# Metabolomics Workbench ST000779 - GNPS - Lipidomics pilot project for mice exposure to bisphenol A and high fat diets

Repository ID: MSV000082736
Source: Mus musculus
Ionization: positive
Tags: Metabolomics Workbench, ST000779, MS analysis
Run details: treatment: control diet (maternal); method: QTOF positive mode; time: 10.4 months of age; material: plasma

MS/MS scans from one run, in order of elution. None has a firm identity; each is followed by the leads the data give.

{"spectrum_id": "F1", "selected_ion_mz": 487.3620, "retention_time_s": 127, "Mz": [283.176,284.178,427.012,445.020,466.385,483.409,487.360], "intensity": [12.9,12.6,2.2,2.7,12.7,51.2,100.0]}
Ion formula probably C25H52NaO7+. This ion alone may not settle the call.

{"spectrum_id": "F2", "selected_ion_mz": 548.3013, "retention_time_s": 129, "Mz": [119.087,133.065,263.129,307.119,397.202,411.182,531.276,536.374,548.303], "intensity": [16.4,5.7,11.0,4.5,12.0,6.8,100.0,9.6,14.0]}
C33H42NO6+; most likely C33H38O6 as [M+NH4]+. No structure assigned.
Peak assignments: 119.087 = C9H11+ | 133.065 = C9H9O+ | 263.129 = C15H19O4+ | 307.119 = C16H19O6+ | 397.202 = C24H29O5+ | 411.182 = C24H27O6+ | 531.276 = C33H39O6+ | 548.303 = C33H42NO6+ precursor

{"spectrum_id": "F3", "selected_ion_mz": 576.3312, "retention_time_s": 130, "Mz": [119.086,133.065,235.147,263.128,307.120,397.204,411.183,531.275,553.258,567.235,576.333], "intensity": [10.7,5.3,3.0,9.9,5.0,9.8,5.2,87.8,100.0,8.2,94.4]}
Mass differences fit C2H7N to 531.275. Small ions: 119.086 C9H11+.

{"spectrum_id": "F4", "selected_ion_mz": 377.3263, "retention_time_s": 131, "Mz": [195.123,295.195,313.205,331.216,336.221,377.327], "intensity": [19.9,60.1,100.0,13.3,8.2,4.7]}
Ion formula probably C21H45O5+. Some main peaks are unassigned, so the spectrum may be mixed.

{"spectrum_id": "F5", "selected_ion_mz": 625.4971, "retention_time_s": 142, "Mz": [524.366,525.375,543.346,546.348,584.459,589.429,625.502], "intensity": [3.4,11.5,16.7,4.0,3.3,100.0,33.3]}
Ion formula probably C32H69N2O9+. This ion alone may not settle the call. Some main peaks are unassigned, so the spectrum may be mixed.

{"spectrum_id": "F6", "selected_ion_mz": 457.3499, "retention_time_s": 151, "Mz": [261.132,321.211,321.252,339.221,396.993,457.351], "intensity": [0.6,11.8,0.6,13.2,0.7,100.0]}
Ion formula probably C24H50NaO6+. A better scan would help confirm this.

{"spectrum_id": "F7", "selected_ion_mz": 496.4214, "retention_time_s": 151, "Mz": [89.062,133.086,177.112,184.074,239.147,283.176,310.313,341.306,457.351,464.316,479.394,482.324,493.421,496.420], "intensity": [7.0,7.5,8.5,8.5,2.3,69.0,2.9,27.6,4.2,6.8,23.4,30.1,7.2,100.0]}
C26H58NO7+; most likely C26H54O7 as [M+NH4]+. No structure assigned. A better scan would help confirm this.
Peak assignments: 283.176 = C12H27O7+ | 479.394 = C26H55O7+ | 496.420 = C26H58NO7+ precursor
Ranked candidates for C26H54O7 [M+NH4]+: 3,6,9,12,15,18-Hexaoxadotriacontan-1-ol, CCCCCCCCCCCCCCOCCOCCOCCOCCOCCOCCO, p=0.35 | none of these, p=0.65

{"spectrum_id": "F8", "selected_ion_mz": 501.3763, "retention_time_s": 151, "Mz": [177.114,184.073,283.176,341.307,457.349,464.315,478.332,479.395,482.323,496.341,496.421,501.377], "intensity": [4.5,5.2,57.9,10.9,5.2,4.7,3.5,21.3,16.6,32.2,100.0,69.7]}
Ion formula probably C26H54NaO7+. Some main peaks are unassigned, so the spectrum may be mixed.
